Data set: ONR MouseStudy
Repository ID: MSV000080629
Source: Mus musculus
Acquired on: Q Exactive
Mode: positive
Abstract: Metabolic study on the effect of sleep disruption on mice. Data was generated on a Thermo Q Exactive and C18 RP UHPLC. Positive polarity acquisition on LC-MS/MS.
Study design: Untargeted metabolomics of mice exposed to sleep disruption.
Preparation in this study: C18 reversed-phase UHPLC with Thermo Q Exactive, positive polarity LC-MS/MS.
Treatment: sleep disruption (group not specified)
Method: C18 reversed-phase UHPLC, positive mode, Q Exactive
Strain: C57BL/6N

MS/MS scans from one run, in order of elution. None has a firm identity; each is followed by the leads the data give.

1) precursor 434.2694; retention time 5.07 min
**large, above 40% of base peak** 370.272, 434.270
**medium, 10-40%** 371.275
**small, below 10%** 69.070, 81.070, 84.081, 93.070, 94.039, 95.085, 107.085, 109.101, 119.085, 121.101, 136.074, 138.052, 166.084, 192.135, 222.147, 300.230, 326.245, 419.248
Likely formula C23H41NO3S ([M+Na]+, ion C23H41NNaO3S+). Another ion of the same compound would help confirm this.
Fragment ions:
  m/z 81.070 C6H9+
  m/z 95.085 C7H11+
  m/z 166.084 C7H13NNaO2+
  m/z 370.272 C22H37NNaO2+ (loss of CH4OS)
  m/z 434.270 precursor

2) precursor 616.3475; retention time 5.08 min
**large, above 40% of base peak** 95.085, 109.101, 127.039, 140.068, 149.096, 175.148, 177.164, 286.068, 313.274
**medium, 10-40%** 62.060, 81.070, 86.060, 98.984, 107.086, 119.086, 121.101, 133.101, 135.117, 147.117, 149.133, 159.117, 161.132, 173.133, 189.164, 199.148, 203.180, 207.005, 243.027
Likely formula C27H54NO12P ([M+H]+, ion C27H55NO12P+). This scan alone may not settle the call.
Possible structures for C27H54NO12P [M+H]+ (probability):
  CCCCCCCCCCCCCCCC(=O)OCC(O)COC1OC(COP(=O)(O)OCCN)C(O)C(O)C1O (in silico), p=0.12
  not listed, p=0.88
Fragment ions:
  m/z 62.060 C2H8NO+
  m/z 81.070 C6H9+
  m/z 86.060 C4H8NO+
  m/z 95.085 C7H11+
  m/z 98.984 H4O4P+
  m/z 107.086 C8H11+
  m/z 109.101 C8H13+
  m/z 119.086 C9H11+
  m/z 127.039 C6H7O3+
  m/z 133.101 C10H13+
  m/z 135.117 C10H15+
  m/z 147.117 C11H15+
  m/z 149.096 C10H13O+
  m/z 149.133 C11H17+
  m/z 159.117 C12H15+
  m/z 161.132 C12H17+
  m/z 173.133 C13H17+
  m/z 175.148 C13H19+
  m/z 177.164 C13H21+
  m/z 189.164 C14H21+
  m/z 199.148 C15H19+
  m/z 203.180 C15H23+
  m/z 207.005 C6H8O6P+
  m/z 286.068 C8H17NO8P+
  m/z 313.274 C19H37O3+

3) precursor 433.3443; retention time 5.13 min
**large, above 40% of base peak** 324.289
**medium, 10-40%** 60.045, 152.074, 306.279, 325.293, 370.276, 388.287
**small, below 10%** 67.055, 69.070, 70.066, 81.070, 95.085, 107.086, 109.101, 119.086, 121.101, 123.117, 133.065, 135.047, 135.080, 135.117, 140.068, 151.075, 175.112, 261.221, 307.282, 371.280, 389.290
Tentative composition C29H46NaO+. Another ion of the same compound would help confirm this. Some main peaks are unassigned, so the spectrum may be mixed.
